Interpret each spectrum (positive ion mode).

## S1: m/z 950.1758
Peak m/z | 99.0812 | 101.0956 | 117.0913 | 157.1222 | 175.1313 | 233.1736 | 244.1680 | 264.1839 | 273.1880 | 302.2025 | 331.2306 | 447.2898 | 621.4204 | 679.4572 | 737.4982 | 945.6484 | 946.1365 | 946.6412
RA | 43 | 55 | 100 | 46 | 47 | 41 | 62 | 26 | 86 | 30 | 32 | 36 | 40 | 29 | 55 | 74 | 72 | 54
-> Fragments with one fitting formula: 157.1222 C9H17O2+, 117.0913 C6H13O2+. Retention time: 9.7 min.

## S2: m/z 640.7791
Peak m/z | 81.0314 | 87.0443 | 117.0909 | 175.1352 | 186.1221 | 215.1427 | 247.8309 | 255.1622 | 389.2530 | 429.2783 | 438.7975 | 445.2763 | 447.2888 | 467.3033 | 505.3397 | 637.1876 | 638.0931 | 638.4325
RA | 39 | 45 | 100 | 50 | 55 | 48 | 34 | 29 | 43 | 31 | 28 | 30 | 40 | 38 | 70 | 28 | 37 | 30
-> Fragments with one fitting formula: 117.0909 C6H13O2+, 87.0443 C4H7O2+. Retention time: 9.8 min.

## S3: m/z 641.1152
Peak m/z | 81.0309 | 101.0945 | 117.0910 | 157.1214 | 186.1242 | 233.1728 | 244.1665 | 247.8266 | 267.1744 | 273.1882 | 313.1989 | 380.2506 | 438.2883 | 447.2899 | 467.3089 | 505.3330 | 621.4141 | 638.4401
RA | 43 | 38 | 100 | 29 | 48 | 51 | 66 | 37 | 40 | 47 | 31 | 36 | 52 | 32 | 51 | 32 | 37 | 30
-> Best ion formula, uncertain: C30H25O16+. A better scan would help confirm this. Much of the strong signal is not assigned to this ion. Retention time: 9.8 min.

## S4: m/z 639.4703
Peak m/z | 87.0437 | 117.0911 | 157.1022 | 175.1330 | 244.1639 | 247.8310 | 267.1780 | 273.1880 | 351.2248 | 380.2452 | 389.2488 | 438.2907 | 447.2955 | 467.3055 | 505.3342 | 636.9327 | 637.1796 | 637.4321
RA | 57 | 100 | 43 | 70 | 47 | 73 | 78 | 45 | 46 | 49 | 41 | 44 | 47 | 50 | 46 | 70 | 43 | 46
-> Fragments with one fitting formula: 117.0911 C6H13O2+, 87.0437 C4H7O2+. Retention time: 9.8 min.

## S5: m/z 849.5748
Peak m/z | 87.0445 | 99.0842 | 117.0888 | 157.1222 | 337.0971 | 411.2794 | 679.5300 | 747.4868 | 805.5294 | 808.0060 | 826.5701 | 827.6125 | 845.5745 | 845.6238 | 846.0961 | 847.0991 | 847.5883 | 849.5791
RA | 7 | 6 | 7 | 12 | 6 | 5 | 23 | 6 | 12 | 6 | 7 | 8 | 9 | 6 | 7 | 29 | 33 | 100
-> Fragments with one fitting formula: 157.1222 C9H17O2+, 87.0445 C4H7O2+. Retention time: 9.8 min.

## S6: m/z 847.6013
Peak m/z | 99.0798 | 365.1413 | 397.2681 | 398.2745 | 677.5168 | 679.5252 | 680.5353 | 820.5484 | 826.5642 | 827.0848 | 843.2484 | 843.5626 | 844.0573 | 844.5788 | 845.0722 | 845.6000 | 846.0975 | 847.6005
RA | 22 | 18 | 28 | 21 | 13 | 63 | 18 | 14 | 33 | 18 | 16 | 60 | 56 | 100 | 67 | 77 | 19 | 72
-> Unassigned. Retention time: 9.8 min.

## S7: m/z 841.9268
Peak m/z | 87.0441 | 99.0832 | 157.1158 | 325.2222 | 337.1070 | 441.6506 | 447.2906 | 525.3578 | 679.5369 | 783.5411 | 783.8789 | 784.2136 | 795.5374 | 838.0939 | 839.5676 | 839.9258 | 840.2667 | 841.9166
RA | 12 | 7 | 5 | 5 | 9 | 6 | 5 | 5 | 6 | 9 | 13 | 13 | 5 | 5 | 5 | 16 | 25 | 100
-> Fragments with one fitting formula: 87.0441 C4H7O2+. Retention time: 9.8 min.

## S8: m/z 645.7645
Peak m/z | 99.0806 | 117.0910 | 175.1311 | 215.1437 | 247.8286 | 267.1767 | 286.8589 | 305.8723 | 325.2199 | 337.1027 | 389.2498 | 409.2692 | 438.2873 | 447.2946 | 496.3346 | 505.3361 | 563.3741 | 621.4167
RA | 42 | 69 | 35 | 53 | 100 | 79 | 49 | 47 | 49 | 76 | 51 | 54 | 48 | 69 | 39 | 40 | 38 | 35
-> Fragments with one fitting formula: 117.0910 C6H13O2+, 99.0806 C6H11O+. Retention time: 9.8 min.

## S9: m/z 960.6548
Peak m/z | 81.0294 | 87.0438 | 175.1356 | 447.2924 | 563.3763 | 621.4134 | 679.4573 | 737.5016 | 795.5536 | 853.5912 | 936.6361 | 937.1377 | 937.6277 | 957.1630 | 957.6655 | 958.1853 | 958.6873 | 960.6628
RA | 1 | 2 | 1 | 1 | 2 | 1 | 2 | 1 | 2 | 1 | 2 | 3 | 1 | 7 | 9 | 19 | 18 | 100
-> Fragments with one fitting formula: 87.0438 C4H7O2+. Retention time: 9.9 min.

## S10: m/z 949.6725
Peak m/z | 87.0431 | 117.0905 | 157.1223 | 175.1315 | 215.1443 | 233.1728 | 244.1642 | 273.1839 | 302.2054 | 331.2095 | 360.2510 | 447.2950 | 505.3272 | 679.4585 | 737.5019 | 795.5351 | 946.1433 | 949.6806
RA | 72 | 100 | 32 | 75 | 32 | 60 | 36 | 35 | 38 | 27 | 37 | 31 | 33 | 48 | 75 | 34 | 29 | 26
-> Fragments with one fitting formula: 157.1223 C9H17O2+. Retention time: 9.9 min.

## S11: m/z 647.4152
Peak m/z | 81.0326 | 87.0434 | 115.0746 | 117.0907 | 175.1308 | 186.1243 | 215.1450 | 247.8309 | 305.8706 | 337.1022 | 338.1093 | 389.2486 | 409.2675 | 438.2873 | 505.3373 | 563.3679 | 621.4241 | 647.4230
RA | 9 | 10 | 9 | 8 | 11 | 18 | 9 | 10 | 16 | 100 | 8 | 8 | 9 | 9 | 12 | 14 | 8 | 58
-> Fragments with one fitting formula: 117.0907 C6H13O2+, 87.0434 C4H7O2+. Retention time: 9.9 min.

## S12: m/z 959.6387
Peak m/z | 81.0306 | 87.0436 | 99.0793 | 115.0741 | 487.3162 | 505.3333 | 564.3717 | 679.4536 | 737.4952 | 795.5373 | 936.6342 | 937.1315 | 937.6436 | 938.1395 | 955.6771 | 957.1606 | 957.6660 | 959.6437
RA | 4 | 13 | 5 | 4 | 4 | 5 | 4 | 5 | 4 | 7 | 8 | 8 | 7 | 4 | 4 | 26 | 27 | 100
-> Fragments with one fitting formula: 87.0436 C4H7O2+. Retention time: 9.9 min.

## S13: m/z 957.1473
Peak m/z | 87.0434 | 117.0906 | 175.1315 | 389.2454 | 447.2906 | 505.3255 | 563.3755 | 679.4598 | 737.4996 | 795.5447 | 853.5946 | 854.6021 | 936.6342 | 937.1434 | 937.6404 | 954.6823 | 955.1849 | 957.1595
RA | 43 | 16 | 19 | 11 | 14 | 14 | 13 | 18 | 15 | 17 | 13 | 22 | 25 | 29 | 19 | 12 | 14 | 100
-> Losses from the precursor: HF to 937.1434. Fragments with one fitting formula: 87.0434 C4H7O2+. Retention time: 9.9 min.

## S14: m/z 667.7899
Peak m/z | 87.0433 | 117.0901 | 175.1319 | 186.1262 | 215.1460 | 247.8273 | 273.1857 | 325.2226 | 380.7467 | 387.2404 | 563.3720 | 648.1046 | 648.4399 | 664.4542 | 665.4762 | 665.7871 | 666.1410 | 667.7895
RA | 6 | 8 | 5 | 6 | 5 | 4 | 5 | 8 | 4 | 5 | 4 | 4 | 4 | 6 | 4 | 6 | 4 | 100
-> Likely inorganic or metal-containing ion. A better scan would help confirm this. Estimated probability 0.78. Retention time: 9.9 min.

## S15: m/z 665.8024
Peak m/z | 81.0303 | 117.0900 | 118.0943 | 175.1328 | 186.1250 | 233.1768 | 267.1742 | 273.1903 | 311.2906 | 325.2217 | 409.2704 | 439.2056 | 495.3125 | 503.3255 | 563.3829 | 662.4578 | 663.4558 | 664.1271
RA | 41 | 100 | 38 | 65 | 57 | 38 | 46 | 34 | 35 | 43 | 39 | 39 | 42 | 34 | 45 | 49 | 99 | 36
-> Likely inorganic or metal-containing ion. A better scan would help confirm this. Estimated probability 0.76. Retention time: 9.9 min.

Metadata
Source: Homo sapiens
Instrument: maXis
This injection: material: feces
Dataset: Danone fermentation study
